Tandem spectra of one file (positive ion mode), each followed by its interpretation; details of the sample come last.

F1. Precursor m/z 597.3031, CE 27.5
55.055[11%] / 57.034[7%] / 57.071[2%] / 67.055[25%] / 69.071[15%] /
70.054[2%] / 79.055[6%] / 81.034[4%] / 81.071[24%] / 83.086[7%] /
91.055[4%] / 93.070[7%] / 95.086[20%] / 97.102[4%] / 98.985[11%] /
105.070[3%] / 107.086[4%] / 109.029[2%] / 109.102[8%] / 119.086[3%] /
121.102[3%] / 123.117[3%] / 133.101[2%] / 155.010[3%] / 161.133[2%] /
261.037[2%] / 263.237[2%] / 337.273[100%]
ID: A weak lead: LPI 18:2, C27H49O12P, [M+H]+.
Assigned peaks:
- 55.055 C4H7+
- 57.034 C3H5O+
- 67.055 C5H7+
- 69.071 C5H9+
- 79.055 C6H7+
- 81.071 C6H9+
- 83.086 C6H11+
- 91.055 C7H7+
- 93.070 C7H9+
- 95.086 C7H11+
- 98.985 H4O4P+
- 107.086 C8H11+
- 109.102 C8H13+
- 337.273 C21H37O3+

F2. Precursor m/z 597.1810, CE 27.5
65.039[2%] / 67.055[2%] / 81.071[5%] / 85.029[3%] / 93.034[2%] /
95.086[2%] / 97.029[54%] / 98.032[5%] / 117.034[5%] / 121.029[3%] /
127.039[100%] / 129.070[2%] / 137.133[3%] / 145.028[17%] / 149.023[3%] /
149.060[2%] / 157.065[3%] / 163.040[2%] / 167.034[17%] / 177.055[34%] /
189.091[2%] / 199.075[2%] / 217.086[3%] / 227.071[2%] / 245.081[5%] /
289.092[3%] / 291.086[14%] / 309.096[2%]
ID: [M+H]+ of C27H32O15; a weak lead is COc1cc(C=CC(=O)OCC2(O)COC(OCC3OC(Oc4c(C)occc4=O)C(O)C(O)C3O)C2O)ccc1O or something close to it.
Ranked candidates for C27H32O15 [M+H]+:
- COc1cc(C=CC(=O)OCC2(O)COC(OCC3OC(Oc4c(C)occc4=O)C(O)C(O)C3O)C2O)ccc1O: 0.39
- none of these: 0.61
Assigned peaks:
- 81.071 C6H9+
- 97.029 C5H5O2+
- 117.034 C8H5O+
- 127.039 C6H7O3+
- 145.028 C9H5O2+
- 167.034 C8H7O4+
- 177.055 C10H9O3+
- 245.081 C14H13O4+
- 291.086 C15H15O6+

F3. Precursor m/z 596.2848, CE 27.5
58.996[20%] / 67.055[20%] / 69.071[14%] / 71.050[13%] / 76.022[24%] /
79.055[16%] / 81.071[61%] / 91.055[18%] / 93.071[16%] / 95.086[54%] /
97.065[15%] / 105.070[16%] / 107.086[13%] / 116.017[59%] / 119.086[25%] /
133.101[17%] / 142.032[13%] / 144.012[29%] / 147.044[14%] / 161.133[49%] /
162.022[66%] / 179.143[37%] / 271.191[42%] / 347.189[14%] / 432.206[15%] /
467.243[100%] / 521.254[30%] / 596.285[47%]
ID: Losses from the precursor: C2H5NO2 to 521.254, C5H7NO3 to 467.243. Low-mass fragments fit 161.133 C12H17+, 133.101 C10H13+, 119.086 C9H11+, 107.086 C8H11+, 105.070 C8H9+, 97.065 C6H9O+, 95.086 C7H11+, 93.071 C7H9+, 91.055 C7H7+, 81.071 C6H9+, 79.055 C6H7+, 71.050 C4H7O+. Commonly read as 91.055 (benzyl or tropylium), though other structures fit.

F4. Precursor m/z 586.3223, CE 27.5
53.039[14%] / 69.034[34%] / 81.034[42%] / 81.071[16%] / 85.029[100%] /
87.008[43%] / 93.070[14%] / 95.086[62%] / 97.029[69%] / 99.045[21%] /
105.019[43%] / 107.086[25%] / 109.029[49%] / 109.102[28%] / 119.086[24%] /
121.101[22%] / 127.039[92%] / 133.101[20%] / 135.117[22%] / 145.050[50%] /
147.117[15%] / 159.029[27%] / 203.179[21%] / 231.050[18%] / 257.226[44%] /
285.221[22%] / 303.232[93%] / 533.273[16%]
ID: Ranked ion formulas (unconfirmed): C29H48NO11+ (96% of fragment height). The first would be C29H44O11 as [M+NH4]+. Under C29H48NO11+: peaks explained: 303.232 C20H31O2+, 285.221 C20H29O+, 257.226 C19H29+, 231.050 C9H11O7+, 203.179 C15H23+, 159.029 C6H7O5+, 147.117 C11H15+, 145.050 C6H9O4+, 135.117 C10H15+, 133.101 C10H13+, 127.039 C6H7O3+, 121.101 C9H13+, 119.086 C9H11+, 109.102 C8H13+, 109.029 C6H5O2+, 107.086 C8H11+, 105.019 C3H5O4+, 99.045 C5H7O2+, 97.029 C5H5O2+, 95.086 C7H11+, 93.070 C7H9+, 87.008 C3H3O3+, 85.029 C4H5O2+, 81.071 C6H9+, 81.034 C5H5O+, 69.034 C4H5O+, 53.039 C4H5+. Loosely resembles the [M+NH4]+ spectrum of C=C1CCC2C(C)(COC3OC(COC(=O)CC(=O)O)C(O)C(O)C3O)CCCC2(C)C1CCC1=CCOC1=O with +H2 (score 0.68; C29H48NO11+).

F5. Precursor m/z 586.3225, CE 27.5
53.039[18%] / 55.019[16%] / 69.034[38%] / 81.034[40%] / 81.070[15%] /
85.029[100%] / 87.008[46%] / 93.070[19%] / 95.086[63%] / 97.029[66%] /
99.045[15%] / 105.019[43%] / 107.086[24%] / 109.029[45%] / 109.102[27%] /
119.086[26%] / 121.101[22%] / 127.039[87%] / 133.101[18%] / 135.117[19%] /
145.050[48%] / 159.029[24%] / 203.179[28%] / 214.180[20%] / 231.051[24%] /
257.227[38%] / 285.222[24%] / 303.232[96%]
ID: Ranked ion formulas (unconfirmed): C29H48NO11+ (95% of fragment height). The first would be C29H44O11 as [M+NH4]+. Under C29H48NO11+: assigned ions: 303.232 C20H31O2+, 285.222 C20H29O+, 257.227 C19H29+, 231.051 C9H11O7+, 214.180 C12H24NO2+, 203.179 C15H23+, 159.029 C6H7O5+, 145.050 C6H9O4+, 135.117 C10H15+, 133.101 C10H13+, 127.039 C6H7O3+, 121.101 C9H13+, 119.086 C9H11+, 109.102 C8H13+, 109.029 C6H5O2+, 107.086 C8H11+, 105.019 C3H5O4+, 99.045 C5H7O2+, 97.029 C5H5O2+, 95.086 C7H11+, 93.070 C7H9+, 87.008 C3H3O3+, 85.029 C4H5O2+, 81.070 C6H9+, 81.034 C5H5O+, 69.034 C4H5O+, 55.019 C3H3O+, 53.039 C4H5+. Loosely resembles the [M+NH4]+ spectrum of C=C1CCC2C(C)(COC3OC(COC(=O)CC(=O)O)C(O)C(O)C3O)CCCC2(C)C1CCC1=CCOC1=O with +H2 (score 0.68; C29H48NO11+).

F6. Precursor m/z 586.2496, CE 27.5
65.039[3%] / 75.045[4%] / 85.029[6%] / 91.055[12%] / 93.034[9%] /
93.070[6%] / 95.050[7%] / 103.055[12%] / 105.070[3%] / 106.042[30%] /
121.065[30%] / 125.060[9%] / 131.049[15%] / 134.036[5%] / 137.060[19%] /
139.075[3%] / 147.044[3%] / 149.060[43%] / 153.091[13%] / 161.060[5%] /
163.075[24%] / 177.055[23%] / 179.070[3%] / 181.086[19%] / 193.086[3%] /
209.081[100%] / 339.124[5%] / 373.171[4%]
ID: Ranked ion formulas (unconfirmed): C27H40NO13+ (97% of fragment height). The first would be C27H36O13 as [M+NH4]+. Under C27H40NO13+: assigned ions: 373.171 C14H29O11+, 209.081 C11H13O4+, 181.086 C10H13O3+, 177.055 C10H9O3+, 163.075 C10H11O2+, 161.060 C10H9O2+, 153.091 C9H13O2+, 149.060 C9H9O2+, 137.060 C8H9O2+, 131.049 C9H7O+, 125.060 C7H9O2+, 121.065 C8H9O+, 103.055 C8H7+, 95.050 C6H7O+, 93.070 C7H9+, 93.034 C6H5O+, 91.055 C7H7+, 85.029 C4H5O2+. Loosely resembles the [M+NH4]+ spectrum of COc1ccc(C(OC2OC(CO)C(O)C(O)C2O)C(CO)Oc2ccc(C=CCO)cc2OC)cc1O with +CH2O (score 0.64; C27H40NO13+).

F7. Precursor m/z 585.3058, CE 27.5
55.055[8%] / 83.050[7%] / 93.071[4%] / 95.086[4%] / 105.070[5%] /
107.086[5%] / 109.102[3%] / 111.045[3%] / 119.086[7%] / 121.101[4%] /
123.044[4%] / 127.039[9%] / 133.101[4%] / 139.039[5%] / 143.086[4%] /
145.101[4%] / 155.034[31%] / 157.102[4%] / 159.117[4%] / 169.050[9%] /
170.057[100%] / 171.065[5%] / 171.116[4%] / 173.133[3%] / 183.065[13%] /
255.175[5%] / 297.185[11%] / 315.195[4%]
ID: Tentative composition C33H45O9+.
Assigned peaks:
- 55.055 C4H7+
- 83.050 C5H7O+
- 93.071 C7H9+
- 105.070 C8H9+
- 107.086 C8H11+
- 119.086 C9H11+
- 121.101 C9H13+
- 127.039 C6H7O3+
- 139.039 C7H7O3+
- 155.034 C7H7O4+
- 159.117 C12H15+
- 169.050 C8H9O4+
- 170.057 C8H10O4+•
- 171.065 C8H11O4+
- 183.065 C9H11O4+
- 255.175 C18H23O+
- 297.185 C20H25O2+

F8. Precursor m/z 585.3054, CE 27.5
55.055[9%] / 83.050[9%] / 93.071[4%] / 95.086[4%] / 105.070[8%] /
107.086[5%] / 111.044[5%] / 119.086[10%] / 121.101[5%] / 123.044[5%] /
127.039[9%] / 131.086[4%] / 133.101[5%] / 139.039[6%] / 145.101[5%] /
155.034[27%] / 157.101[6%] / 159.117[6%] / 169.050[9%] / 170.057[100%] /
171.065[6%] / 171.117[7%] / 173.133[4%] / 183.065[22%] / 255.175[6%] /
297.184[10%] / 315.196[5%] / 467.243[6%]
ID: Tentative composition C33H45O9+.
Assigned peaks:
- 55.055 C4H7+
- 83.050 C5H7O+
- 95.086 C7H11+
- 105.070 C8H9+
- 107.086 C8H11+
- 111.044 C6H7O2+
- 119.086 C9H11+
- 121.101 C9H13+
- 123.044 C7H7O2+
- 127.039 C6H7O3+
- 131.086 C10H11+
- 133.101 C10H13+
- 139.039 C7H7O3+
- 145.101 C11H13+
- 155.034 C7H7O4+
- 157.101 C12H13+
- 159.117 C12H15+
- 169.050 C8H9O4+
- 170.057 C8H10O4+•
- 171.065 C8H11O4+
- 171.117 C13H15+
- 173.133 C13H17+
- 183.065 C9H11O4+
- 255.175 C18H23O+
- 315.196 C20H27O3+
- 467.243 C28H35O6+

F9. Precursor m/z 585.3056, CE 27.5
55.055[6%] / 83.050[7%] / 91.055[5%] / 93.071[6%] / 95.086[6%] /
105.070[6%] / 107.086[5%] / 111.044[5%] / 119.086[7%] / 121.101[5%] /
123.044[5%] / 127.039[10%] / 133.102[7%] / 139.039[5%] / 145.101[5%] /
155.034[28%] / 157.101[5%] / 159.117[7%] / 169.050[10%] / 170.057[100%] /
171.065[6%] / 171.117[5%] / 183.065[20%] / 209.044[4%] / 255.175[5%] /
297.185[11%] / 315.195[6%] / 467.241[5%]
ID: Tentative composition C33H45O9+.
Assigned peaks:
- 55.055 C4H7+
- 83.050 C5H7O+
- 91.055 C7H7+
- 93.071 C7H9+
- 95.086 C7H11+
- 105.070 C8H9+
- 107.086 C8H11+
- 111.044 C6H7O2+
- 119.086 C9H11+
- 121.101 C9H13+
- 123.044 C7H7O2+
- 127.039 C6H7O3+
- 133.102 C10H13+
- 139.039 C7H7O3+
- 145.101 C11H13+
- 155.034 C7H7O4+
- 157.101 C12H13+
- 159.117 C12H15+
- 169.050 C8H9O4+
- 170.057 C8H10O4+•
- 171.065 C8H11O4+
- 171.117 C13H15+
- 183.065 C9H11O4+
- 209.044 C10H9O5+
- 255.175 C18H23O+
- 297.185 C20H25O2+
- 315.195 C20H27O3+

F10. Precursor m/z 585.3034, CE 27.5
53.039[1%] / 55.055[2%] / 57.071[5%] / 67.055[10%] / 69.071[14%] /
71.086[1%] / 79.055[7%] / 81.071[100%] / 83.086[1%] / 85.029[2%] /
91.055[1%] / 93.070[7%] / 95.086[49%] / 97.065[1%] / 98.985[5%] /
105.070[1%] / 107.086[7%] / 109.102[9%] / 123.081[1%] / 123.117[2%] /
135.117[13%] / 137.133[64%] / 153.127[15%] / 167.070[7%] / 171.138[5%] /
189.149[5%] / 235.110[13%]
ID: Ranked ion formulas (unconfirmed): C26H50O12P+ (85% of fragment height); C31H46NaO9+ (85% of fragment height). The first would be C26H49O12P as [M+H]+. Under C26H50O12P+: fragments: 235.110 C10H20O4P+, 189.149 C10H21O3+, 171.138 C10H19O2+, 167.070 C9H11O3+, 153.127 C10H17O+, 137.133 C10H17+, 135.117 C10H15+, 109.102 C8H13+, 107.086 C8H11+, 98.985 H4O4P+, 95.086 C7H11+, 93.070 C7H9+, 81.071 C6H9+, 79.055 C6H7+, 69.071 C5H9+, 67.055 C5H7+, 57.071 C4H9+.

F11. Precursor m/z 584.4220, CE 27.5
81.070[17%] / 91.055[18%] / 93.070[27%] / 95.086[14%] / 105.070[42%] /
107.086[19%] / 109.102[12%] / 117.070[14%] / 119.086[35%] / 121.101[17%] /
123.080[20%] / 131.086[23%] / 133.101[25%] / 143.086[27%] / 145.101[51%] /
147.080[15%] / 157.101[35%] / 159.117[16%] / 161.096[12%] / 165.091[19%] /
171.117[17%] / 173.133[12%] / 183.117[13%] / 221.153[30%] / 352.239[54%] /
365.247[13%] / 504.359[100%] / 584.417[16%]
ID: Low-mass fragments fit 173.133 C13H17+, 171.117 C13H15+, 159.117 C12H15+, 157.101 C12H13+, 145.101 C11H13+, 143.086 C11H11+, 133.101 C10H13+, 131.086 C10H11+, 123.080 C8H11O+, 121.101 C9H13+, 119.086 C9H11+, 117.070 C9H9+, 109.102 C8H13+, 107.086 C8H11+, 105.070 C8H9+, 95.086 C7H11+, 93.070 C7H9+, 91.055 C7H7+, 81.070 C6H9+. Commonly read as 91.055 (benzyl or tropylium), though other structures fit.

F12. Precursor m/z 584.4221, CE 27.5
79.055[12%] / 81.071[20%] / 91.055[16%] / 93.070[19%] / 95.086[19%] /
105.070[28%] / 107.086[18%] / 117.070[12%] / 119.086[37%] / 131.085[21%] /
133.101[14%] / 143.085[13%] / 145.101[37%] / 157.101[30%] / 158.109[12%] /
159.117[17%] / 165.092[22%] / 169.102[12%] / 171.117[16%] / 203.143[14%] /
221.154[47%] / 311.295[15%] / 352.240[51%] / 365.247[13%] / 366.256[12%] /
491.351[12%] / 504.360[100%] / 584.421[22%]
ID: Low-mass fragments fit 171.117 C13H15+, 169.102 C13H13+, 165.092 C10H13O2+, 159.117 C12H15+, 157.101 C12H13+, 145.101 C11H13+, 143.085 C11H11+, 133.101 C10H13+, 131.085 C10H11+, 119.086 C9H11+, 117.070 C9H9+, 107.086 C8H11+, 105.070 C8H9+, 95.086 C7H11+, 93.070 C7H9+, 91.055 C7H7+, 81.071 C6H9+, 79.055 C6H7+. Commonly read as 91.055 (benzyl or tropylium), though other structures fit. Ranked ion formulas (unconfirmed): C36H59NO3P+ (100% of fragment height).

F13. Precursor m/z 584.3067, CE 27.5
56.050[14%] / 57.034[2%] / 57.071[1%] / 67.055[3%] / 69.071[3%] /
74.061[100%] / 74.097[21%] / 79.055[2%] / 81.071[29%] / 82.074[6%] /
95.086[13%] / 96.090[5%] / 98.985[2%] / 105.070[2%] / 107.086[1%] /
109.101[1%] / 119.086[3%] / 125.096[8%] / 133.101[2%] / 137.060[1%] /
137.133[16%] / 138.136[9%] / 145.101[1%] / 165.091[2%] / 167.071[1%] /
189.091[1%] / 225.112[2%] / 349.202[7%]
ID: Tentative composition C29H46NO11+.
Assigned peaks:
- 56.050 C3H6N+
- 74.061 C3H8NO+
- 74.097 C4H12N+
- 81.071 C6H9+
- 95.086 C7H11+
- 125.096 C8H13O+
- 137.133 C10H17+
- 349.202 C20H29O5+

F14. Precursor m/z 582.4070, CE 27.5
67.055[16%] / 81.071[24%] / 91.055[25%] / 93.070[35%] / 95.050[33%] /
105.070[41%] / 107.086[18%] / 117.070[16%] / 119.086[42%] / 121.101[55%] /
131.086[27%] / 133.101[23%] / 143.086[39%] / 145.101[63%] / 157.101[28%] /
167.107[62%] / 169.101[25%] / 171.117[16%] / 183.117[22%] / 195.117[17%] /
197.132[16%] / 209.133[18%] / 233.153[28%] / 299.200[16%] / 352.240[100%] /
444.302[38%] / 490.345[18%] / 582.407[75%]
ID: Low-mass fragments fit 171.117 C13H15+, 169.101 C13H13+, 157.101 C12H13+, 145.101 C11H13+, 143.086 C11H11+, 133.101 C10H13+, 131.086 C10H11+, 121.101 C9H13+, 119.086 C9H11+, 117.070 C9H9+, 107.086 C8H11+, 105.070 C8H9+, 95.050 C6H7O+, 93.070 C7H9+, 91.055 C7H7+, 81.071 C6H9+. Commonly read as 91.055 (benzyl or tropylium), though other structures fit. Ranked ion formulas (unconfirmed): C36H57NO3P+ (100% of fragment height).

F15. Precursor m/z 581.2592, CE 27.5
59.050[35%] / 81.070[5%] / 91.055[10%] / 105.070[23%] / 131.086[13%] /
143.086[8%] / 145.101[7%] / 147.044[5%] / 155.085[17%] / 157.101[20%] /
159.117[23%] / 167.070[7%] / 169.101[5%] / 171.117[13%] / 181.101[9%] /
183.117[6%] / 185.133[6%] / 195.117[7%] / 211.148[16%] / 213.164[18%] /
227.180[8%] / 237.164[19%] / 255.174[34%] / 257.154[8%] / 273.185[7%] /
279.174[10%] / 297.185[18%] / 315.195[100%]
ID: Tentative composition C29H41O12+.
Assigned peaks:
- 59.050 C3H7O+
- 81.070 C6H9+
- 91.055 C7H7+
- 105.070 C8H9+
- 131.086 C10H11+
- 143.086 C11H11+
- 145.101 C11H13+
- 147.044 C9H7O2+
- 155.085 C12H11+
- 157.101 C12H13+
- 159.117 C12H15+
- 167.070 C9H11O3+
- 169.101 C13H13+
- 171.117 C13H15+
- 181.101 C14H13+
- 183.117 C14H15+
- 185.133 C14H17+
- 195.117 C15H15+
- 211.148 C16H19+
- 213.164 C16H21+
- 227.180 C17H23+
- 237.164 C18H21+
- 255.174 C18H23O+
- 257.154 C17H21O2+
- 273.185 C18H25O2+
- 297.185 C20H25O2+
- 315.195 C20H27O3+

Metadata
Species named by the depositors: Solidago canadensis
MS platform: Q Exactive
Title: Reference metabolome of Solidago canadensis, several tissues, redundant spectra removed
